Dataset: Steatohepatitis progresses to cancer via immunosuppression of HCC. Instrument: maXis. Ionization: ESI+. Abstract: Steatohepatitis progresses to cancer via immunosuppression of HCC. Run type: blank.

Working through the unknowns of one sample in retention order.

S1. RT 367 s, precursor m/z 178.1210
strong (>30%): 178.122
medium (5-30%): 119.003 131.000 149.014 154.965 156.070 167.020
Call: The ion is C11H16NO+. A better scan would help confirm this.

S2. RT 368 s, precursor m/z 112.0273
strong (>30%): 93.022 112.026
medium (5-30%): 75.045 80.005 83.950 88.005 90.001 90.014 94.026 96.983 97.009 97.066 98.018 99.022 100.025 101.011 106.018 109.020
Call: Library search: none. No formula scored well.

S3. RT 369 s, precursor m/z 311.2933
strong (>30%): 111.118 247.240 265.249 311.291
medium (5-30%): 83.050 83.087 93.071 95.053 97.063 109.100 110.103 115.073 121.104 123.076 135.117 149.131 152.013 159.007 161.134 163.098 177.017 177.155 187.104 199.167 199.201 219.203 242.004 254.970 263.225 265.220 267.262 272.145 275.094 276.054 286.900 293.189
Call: Best ion formula, uncertain: C20H39O2+. Some main peaks are unassigned, so the spectrum may be mixed.
